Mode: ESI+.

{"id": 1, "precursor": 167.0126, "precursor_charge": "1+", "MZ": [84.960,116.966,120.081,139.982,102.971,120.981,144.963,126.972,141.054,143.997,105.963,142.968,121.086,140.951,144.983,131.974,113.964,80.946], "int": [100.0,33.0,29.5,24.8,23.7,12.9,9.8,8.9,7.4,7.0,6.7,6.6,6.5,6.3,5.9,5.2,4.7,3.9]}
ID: Likely inorganic or metal-containing ion. tR 0.6 min.

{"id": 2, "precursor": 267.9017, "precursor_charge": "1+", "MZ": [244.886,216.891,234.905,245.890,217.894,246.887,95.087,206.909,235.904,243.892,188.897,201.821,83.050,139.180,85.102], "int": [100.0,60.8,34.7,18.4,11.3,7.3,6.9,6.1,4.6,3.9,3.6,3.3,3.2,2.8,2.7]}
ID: Likely inorganic or metal-containing ion. tR 0.8 min.

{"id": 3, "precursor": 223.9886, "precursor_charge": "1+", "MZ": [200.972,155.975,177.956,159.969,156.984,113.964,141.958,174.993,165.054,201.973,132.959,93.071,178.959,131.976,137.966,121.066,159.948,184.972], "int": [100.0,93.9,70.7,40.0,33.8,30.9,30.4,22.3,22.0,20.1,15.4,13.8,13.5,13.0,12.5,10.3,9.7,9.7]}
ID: Likely inorganic or metal-containing ion. tR 1.5 min.

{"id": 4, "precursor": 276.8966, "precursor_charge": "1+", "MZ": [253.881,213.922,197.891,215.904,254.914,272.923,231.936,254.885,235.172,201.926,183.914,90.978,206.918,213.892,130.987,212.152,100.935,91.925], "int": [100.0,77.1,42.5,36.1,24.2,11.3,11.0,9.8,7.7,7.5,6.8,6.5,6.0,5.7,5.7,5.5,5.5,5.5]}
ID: Likely inorganic or metal-containing ion. tR 1.5 min.

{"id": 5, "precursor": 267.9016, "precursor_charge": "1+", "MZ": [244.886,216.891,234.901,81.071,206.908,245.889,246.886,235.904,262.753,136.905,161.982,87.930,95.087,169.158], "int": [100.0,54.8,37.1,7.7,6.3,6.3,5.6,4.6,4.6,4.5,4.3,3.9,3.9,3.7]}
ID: Likely inorganic or metal-containing ion. tR 1.5 min.

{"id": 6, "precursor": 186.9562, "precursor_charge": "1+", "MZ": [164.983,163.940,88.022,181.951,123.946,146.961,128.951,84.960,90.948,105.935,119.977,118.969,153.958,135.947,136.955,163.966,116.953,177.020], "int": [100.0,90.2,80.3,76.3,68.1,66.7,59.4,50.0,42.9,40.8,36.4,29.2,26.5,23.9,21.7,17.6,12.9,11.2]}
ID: Likely inorganic or metal-containing ion. tR 4.1 min.

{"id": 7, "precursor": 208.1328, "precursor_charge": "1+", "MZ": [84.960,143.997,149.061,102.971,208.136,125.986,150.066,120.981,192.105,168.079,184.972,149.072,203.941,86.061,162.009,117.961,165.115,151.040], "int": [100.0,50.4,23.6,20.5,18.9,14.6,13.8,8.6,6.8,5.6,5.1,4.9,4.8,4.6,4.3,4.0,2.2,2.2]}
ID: Ion formula probably C12H18NO2+. Much of the strong signal is not assigned to this ion. tR 4.4 min.

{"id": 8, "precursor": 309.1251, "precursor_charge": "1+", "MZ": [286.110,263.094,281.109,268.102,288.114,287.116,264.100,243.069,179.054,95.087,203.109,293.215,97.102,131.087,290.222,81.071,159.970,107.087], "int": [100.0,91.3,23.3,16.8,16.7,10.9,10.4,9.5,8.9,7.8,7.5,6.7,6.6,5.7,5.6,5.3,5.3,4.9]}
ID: Small ions: 131.087 C10H11+, 97.102 C7H13+. No confident formula. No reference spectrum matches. tR 5.1 min.

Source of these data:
Organism or sample type: Homo sapiens
Instrument: Q Exactive
Preparation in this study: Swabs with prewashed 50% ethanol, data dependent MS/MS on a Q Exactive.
Material: skin or object surface swab
Extract: 50% ethanol swab
Project: MS Group 4 Person 4.1 through 4.4
